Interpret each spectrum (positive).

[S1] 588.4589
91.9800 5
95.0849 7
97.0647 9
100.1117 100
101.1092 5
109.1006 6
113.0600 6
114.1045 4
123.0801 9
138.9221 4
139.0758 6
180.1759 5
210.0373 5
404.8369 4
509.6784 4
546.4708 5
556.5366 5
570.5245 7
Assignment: By mass alone: 123.0801 C8H11O+, 113.0600 C6H9O2+, 109.1006 C8H13+, 100.1117 C6H14N+, 97.0647 C6H9O+, 95.0849 C7H11+. Formula: undetermined. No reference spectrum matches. Elutes at 4405 s.

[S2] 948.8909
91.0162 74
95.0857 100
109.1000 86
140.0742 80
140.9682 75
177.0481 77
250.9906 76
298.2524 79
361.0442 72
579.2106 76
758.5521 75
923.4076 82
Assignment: Best ion formula, uncertain: C60H118NO6+. Much of the strong signal is not assigned to this ion. Elutes at 4390 s.

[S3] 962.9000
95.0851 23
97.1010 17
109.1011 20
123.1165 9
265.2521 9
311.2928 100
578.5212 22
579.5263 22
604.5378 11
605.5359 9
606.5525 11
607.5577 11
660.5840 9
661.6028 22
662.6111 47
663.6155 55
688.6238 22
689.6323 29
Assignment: Best ion formula, uncertain: C61H118NO6+. Likely class: Glycerolipids. The selected precursor is its M+2 isotope peak. Elutes at 4364 s.

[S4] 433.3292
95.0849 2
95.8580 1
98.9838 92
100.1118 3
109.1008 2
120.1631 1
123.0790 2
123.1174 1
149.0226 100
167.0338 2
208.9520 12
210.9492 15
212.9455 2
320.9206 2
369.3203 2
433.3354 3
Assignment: Best ion formula, uncertain: C27H45O4+. Much of the strong signal is not assigned to this ion. Elutes at 4386 s.

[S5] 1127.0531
91.0539 17 C7H7+
93.0696 38 C7H9+
95.0853 100 C7H11+
105.0695 25 C8H9+
107.0852 63 C8H11+
109.1008 99 C8H13+
119.0852 33 C9H11+
121.1007 85 C9H13+
123.1164 58 C9H15+
133.1004 27 C10H13+
135.1163 51 C10H15+
137.1317 34 C10H17+
147.1161 24 C11H15+
149.1318 71 C11H17+
161.1318 31 C12H17+
163.1472 31 C12H19+
177.1631 17 C13H21+
189.1627 18 C14H21+
Assignment: Best ion formula, uncertain: C80H136NO+. Elutes at 4394 s.
Candidates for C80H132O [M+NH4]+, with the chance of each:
Dolichol-16, CC(C)=CCCC(C)=CCCC(C)=CCCC(C)=CCCC(C)=CCCC(C)=CCCC(C)=CCCC(C)=CCCC(C)=CCCC(C)=CCCC(C)=CCCC(C)=CCCC(C)=CCCC(C)=CCCC(C)=CCCC(C)CCO: 0.29
none of these: 0.71

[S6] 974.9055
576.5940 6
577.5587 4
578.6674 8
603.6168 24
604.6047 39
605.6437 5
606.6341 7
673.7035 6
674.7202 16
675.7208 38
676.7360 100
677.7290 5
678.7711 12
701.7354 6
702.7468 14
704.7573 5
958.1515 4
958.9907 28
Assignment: Best ion formula, uncertain: C62H120NO6+. Elutes at 4387 s.

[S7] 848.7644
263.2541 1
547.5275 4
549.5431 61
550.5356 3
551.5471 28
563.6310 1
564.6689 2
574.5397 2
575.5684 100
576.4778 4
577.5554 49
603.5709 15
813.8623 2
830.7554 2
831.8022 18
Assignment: Ion formula C53H102NO6+; adduct and structure open. Elutes at 4377 s.

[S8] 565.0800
95.0853 100 C7H11+
97.1008 78 C7H13+
100.1118 63 C6H14N+
109.1007 100 C8H13+
111.1167 48 C8H15+
123.0417 24
123.1163 71 C9H15+
151.1478 28 C11H19+
154.1982 19
267.2709 28
282.2771 59
310.3087 53
423.6631 23
518.9301 20
544.3326 20
Assignment: Tentatively dTDP-D-glucose, Cc1cn(C2CC(O)C(COP(=O)(O)OP(=O)(O)OC3OC(CO)C(O)C(O)C3O)O2)c(=O)[nH]c1=O or a related isomer (C16H26N2O16P2, [M+H]+). This scan alone may not settle the call. Elutes at 4389 s.
Candidates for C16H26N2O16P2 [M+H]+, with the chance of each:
dTDP-D-glucose, Cc1cn(C2CC(O)C(COP(=O)(O)OP(=O)(O)OC3OC(CO)C(O)C(O)C3O)O2)c(=O)[nH]c1=O: 0.54
none of these: 0.46

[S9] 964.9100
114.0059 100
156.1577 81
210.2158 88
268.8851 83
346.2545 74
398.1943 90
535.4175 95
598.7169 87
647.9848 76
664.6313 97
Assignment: Best ion formula, uncertain: C61H120NO6+. The selected precursor is its M+2 isotope peak. Elutes at 4407 s.

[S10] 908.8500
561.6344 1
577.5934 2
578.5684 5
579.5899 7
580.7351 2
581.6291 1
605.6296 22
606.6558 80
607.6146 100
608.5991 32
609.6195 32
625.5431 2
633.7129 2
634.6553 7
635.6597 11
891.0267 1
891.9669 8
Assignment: Ion formula C57H112NO6+; adduct and structure open. The selected precursor is its M+2 isotope peak. Elutes at 4342 s.

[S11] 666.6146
100.1116 22
100.9005 5
163.1731 7
165.1198 6
311.2926 100 C20H39O2+
373.0794 7
441.2069 12
448.3657 6
468.8412 6
483.3749 7
496.2793 7
497.2703 29
498.2714 15
572.2673 9
Assignment: Ion formula C45H80NO2+; adduct and structure open. Likely class: Steroids and steroid derivatives. This scan alone may not settle the call. Elutes at 4306 s.

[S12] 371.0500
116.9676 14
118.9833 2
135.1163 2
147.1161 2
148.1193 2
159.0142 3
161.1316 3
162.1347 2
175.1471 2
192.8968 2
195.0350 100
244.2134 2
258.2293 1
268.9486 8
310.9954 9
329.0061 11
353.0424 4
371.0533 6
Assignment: Tentative formulas, best first: C15H16FN2O4S2+ (79% of fragment height). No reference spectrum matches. Elutes at 4379 s.

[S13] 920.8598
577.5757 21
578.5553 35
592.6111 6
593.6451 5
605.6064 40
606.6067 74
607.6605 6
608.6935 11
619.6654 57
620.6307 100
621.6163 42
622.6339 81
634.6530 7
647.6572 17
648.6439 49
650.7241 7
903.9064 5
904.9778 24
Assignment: Best ion formula, uncertain: C58H114NO6+. Elutes at 4349 s.

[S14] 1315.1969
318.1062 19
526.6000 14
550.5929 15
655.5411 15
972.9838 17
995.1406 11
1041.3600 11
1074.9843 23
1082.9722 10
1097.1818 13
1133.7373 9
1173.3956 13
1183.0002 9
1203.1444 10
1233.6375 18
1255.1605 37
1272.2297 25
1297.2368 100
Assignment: Best ion formula, uncertain: C90H156NO4+. This ion alone may not settle the call. Elutes at 4317 s.

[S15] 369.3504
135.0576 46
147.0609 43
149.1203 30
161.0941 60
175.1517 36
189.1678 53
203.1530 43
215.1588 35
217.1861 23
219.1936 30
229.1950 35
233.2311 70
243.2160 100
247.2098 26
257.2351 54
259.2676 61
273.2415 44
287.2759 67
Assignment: Ion formula C27H45+; adduct and structure open. This scan alone may not settle the call. Much of the strong signal is not assigned to this ion. Elutes at 4359 s.

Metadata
Organism or sample type: Mus musculus
MS platform: LTQ Orbitrap Velos
Sample metadata: method: lipidomics LC-MS/MS positive mode, LTQ Orbitrap Velos; material: lung; time: 1 days
Project: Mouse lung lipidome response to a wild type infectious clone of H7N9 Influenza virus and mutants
